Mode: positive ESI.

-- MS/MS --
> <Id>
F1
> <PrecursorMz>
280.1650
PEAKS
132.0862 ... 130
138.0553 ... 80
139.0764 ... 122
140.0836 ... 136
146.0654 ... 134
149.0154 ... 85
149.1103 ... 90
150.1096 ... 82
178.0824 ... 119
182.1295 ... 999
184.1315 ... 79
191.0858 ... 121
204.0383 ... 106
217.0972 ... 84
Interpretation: Best ion formula, uncertain: C14H22N3O3+. Estimated probability 0.66. Retention 2.9 min.
Peak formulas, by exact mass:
138.0553 C7H8NO2+ (loss of C7H14N2O)
139.0764 C8H11O2+ (loss of C6H11N3O)
182.1295 C9H16N3O+ (loss of C5H6O2)
217.0972 C12H13N2O2+ (loss of C2H9NO)

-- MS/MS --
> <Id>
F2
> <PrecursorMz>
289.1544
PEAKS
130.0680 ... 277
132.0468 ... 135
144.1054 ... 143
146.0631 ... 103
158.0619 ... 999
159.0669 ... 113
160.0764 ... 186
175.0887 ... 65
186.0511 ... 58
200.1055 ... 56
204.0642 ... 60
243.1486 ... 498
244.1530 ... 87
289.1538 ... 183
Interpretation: C16H21N2O3+; most likely C16H20N2O3 as [M+H]+. No structure assigned. Class: Carboxylic acids and derivatives. Estimated probability 0.79. Retention 3.2 min.
Peak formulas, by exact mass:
158.0619 C10H8NO+ (loss of C6H13NO2)
160.0764 C10H10NO+ (loss of C6H11NO2)
175.0887 C10H11N2O+ (loss of C6H10O2)
204.0642 C11H10NO3+ (loss of C5H11N)
243.1486 C15H19N2O+ (loss of CH2O2)
289.1538 precursor

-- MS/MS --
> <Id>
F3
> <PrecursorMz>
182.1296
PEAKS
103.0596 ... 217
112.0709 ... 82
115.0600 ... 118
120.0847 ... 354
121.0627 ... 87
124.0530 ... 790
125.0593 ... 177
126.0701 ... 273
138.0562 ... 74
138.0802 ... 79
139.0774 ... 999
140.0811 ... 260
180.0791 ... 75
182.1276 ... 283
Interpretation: Composition C9H16N3O+; not identified further. This scan alone may not settle the call. Much of the strong signal is not assigned to this ion. Retention 3.3 min.

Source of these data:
Source given for the study: animalia
Acquired on: maXis
Preparation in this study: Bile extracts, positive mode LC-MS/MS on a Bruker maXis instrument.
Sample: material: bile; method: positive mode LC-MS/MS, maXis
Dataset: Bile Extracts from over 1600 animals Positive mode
Keywords: Bile Acids, Animals, Bile Salts
MassIVE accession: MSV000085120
